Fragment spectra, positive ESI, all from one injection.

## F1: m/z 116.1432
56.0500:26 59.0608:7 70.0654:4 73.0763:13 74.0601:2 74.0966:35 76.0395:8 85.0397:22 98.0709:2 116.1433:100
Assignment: Likely formula C7H17N ([M+H]+, ion C7H18N+). RT = 753 s

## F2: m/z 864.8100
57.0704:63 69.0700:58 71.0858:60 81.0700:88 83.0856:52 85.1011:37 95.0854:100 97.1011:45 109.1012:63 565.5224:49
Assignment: Low-mass fragments fit 109.1012 C8H13+, 97.1011 C7H13+, 95.0854 C7H11+, 85.1011 C6H13+, 83.0856 C6H11+, 81.0700 C6H9+, 71.0858 C5H11+, 69.0700 C5H9+, 57.0704 C4H9+. RT = 769 s

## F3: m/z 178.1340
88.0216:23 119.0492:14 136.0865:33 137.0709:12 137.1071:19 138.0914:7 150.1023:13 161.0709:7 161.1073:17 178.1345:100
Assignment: Tentative composition C10H16N3+. (p = 0.78). RT = 744 s.
Fragment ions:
  m/z 136.0865 C7H10N3+ (loss of C3H6)
  m/z 137.1071 C8H13N2+ (loss of C2H3N)
  m/z 150.1023 C8H12N3+ (loss of C2H4)
  m/z 161.1073 C10H13N2+ (loss of NH3)
  m/z 178.1345 precursor

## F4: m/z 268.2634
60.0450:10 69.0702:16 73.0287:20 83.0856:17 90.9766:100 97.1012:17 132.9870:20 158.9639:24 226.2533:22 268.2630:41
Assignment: Tentative composition C17H34NO+. The call may need more than this one scan. Some main peaks are unassigned, so the spectrum may be mixed. RT = 771 s

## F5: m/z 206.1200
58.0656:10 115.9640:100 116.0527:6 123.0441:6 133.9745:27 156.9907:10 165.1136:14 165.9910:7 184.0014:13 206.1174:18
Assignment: Low-mass fragments fit 58.0656 C3H8N+. RT = 757 s

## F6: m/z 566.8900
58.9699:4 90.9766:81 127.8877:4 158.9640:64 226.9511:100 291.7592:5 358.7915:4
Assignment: Reads as inorganic or metal-containing ion. (p = 0.80). RT = 747 s

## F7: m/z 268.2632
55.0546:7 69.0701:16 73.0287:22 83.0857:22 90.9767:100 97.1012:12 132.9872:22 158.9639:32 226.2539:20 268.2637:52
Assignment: Tentative composition C17H34NO+. The call may need more than this one scan. Some main peaks are unassigned, so the spectrum may be mixed. RT = 740 s

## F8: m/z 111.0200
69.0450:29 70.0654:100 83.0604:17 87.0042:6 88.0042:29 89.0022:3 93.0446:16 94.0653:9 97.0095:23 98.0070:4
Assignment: Unassigned. RT = 769 s

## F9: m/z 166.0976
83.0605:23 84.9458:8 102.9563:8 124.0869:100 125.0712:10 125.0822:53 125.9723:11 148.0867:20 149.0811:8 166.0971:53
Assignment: Likely formula C8H11N3O ([M+H]+, ion C8H12N3O+). (p = 0.87). RT = 745 s.
Ranked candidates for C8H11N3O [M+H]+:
  0.09 N-(2,5-dimethylpyrimidin-4-yl)acetamide, CC(=O)Nc1nc(C)ncc1C (in silico)
  0.04 CC(=O)Nc1cnc(C)nc1C (in silico)
  0.04 CC(=O)Nc1nc(C)cnc1C (in silico)
  0.83 other
Fragment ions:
  m/z 83.0605 C4H7N2+ (loss of C4H5NO)
  m/z 124.0869 C6H10N3+ (loss of C2H2O)
  m/z 125.0712 C6H9N2O+ (loss of C2H3N)
  m/z 148.0867 C8H10N3+ (loss of H2O)
  m/z 166.0971 precursor

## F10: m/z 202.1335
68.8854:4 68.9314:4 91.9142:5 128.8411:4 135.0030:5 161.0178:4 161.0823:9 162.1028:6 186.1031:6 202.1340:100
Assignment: Tentative composition C12H16N3+. This scan alone may not settle the call. RT = 770 s

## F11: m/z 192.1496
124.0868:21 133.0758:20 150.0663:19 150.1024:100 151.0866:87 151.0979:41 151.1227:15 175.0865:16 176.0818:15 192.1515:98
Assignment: Losses from the precursor: C3H6 to 150.1024, C3H9N to 133.0758, C5H8 to 124.0868. Low-mass fragments fit 151.1227 C9H15N2+, 150.1024 C8H12N3+, 133.0758 C8H9N2+, 124.0868 C6H10N3+. RT = 760 s

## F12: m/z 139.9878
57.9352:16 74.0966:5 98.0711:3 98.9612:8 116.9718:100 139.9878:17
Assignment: Likely nickel adduct ion: NiC4H6N2+. (p = 0.60). RT = 738 s

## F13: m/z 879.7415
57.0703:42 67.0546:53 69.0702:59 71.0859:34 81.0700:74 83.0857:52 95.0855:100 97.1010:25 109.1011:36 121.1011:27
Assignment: Likely formula C55H100O6 ([M+Na]+, ion C55H100NaO6+). Likely class: Glycerolipids. (p = 0.89). RT = 772 s.
Fragment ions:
  m/z 57.0703 C4H9+
  m/z 67.0546 C5H7+
  m/z 69.0702 C5H9+
  m/z 71.0859 C5H11+
  m/z 81.0700 C6H9+
  m/z 83.0857 C6H11+
  m/z 95.0855 C7H11+
  m/z 97.1010 C7H13+
  m/z 109.1011 C8H13+
  m/z 121.1011 C9H13+

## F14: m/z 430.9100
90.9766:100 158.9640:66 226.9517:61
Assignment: Reads as inorganic or metal-containing ion. (p = 0.80). RT = 734 s

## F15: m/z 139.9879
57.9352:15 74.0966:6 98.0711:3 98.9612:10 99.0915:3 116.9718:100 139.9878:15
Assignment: Likely nickel adduct ion: NiC4H6N2+. (p = 0.60). RT = 768 s

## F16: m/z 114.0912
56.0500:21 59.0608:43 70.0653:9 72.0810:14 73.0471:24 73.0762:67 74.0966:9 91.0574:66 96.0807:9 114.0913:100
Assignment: Likely formula C6H11NO ([M+H]+, ion C6H12NO+). RT = 730 s

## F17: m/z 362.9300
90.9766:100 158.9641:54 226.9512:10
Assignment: Likely salt cluster ion: C2H9O10SNa6+. (p = 0.97). RT = 769 s

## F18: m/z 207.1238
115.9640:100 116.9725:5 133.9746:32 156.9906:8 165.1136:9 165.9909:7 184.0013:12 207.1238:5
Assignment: Composition C10H15N4O+; not identified further. Another ion of the same compound would help confirm this. Some main peaks are unassigned, so the spectrum may be mixed. RT = 727 s

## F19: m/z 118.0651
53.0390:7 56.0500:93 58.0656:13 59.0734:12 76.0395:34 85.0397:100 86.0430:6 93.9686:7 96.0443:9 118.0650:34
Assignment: Tentative composition C8H8N+. RT = 777 s

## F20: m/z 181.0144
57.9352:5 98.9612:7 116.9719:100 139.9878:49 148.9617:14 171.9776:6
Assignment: Reads as inorganic or metal-containing ion. (p = 0.80). RT = 744 s

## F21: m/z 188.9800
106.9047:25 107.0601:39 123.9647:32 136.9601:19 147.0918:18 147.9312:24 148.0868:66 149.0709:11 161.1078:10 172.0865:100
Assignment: No confident match or formula. RT = 747 s

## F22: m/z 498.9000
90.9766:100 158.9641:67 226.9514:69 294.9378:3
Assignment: Likely salt cluster ion: C7H3O10F6Na6+. (p = 0.96). RT = 767 s

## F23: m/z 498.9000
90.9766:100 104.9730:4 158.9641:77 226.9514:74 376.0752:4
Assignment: Likely salt cluster ion: C7H3O10F6Na6+. (p = 0.96). RT = 737 s

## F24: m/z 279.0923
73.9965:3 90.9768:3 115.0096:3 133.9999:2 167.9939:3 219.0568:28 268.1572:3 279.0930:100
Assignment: Tentative composition C18H16OP+. This scan alone may not settle the call. RT = 751 s

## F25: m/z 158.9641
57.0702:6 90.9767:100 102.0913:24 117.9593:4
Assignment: Reads as inorganic or metal-containing ion. (p = 0.80). RT = 737 s

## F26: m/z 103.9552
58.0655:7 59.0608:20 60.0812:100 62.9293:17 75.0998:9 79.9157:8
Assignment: Unassigned. RT = 736 s

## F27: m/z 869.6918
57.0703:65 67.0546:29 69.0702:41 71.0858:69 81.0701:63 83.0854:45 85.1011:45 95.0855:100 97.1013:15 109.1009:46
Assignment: Low-mass fragments fit 109.1009 C8H13+, 97.1013 C7H13+, 95.0855 C7H11+, 85.1011 C6H13+, 83.0854 C6H11+, 81.0701 C6H9+, 71.0858 C5H11+, 69.0702 C5H9+, 67.0546 C5H7+, 57.0703 C4H9+. RT = 737 s

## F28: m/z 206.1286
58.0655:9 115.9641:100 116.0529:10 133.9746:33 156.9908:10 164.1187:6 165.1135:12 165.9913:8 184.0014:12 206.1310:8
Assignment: Low-mass fragments fit 165.1135 C8H13N4+, 58.0655 C3H8N+. RT = 765 s

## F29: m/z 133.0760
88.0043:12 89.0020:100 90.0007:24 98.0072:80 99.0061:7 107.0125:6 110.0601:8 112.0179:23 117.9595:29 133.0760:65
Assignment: Tentative composition C8H9N2+. Another ion of the same compound would help confirm this. Some main peaks are unassigned, so the spectrum may be mixed. RT = 764 s

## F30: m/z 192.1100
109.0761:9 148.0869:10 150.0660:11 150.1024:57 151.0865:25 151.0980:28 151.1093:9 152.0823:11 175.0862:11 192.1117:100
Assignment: Low-mass fragments fit 151.0980 C7H11N4+, 150.1024 C8H12N3+, 148.0869 C8H10N3+, 109.0761 C6H9N2+. RT = 730 s

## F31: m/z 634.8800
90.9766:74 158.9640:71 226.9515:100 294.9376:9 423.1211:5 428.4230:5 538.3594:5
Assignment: Reads as inorganic or metal-containing ion. (p = 0.80). RT = 765 s

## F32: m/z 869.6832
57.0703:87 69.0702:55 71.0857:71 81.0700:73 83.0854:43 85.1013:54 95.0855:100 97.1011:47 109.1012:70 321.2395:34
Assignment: Low-mass fragments fit 109.1012 C8H13+, 97.1011 C7H13+, 95.0855 C7H11+, 85.1013 C6H13+, 83.0854 C6H11+, 81.0700 C6H9+, 71.0857 C5H11+, 69.0702 C5H9+, 57.0703 C4H9+. RT = 767 s

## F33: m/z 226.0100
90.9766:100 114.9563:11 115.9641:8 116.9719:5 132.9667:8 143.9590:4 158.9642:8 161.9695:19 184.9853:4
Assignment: Reads as inorganic or metal-containing ion. (p = 0.80). RT = 729 s

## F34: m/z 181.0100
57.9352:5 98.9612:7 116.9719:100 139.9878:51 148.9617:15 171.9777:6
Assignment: Reads as inorganic or metal-containing ion. (p = 0.80). RT = 775 s

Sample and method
Mass spectrometer: Q Exactive
Study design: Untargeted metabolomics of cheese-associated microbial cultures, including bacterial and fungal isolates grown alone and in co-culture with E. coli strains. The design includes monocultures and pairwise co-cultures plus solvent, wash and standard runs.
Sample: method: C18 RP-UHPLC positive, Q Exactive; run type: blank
Study: cheese cultures - Jan 2018
Repository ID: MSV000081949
